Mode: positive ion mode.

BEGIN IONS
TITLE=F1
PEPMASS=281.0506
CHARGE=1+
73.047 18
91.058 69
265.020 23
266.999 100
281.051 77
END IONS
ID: Reads as siloxane background ion. RT = 81 s

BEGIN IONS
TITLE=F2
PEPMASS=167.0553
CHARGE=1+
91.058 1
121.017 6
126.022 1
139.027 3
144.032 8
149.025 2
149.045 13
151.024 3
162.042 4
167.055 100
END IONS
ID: [M+H]+ of C5H10O6; best candidate, uncertain: Xylonic acid, O=C(O)C(O)C(O)C(O)CO. RT = 81 s

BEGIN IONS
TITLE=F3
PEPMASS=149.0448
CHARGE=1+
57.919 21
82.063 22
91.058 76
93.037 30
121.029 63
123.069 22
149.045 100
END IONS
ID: The ion is C5H9O5+. Another ion of the same compound would help confirm this. RT = 81 s

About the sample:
Sample origin: Homo sapiens
Acquired on: Thermo Scientific Q Exactive Orbitrap
Sample metadata: material: cerebrospinal fluid; clinical group: secondary progressive multiple sclerosis; method: lipidomics positive mode; treatment: intracerebroventricular transplantation of allogeneic neural stem cells; time: 1 month after transplantation; time group: FU1
Title: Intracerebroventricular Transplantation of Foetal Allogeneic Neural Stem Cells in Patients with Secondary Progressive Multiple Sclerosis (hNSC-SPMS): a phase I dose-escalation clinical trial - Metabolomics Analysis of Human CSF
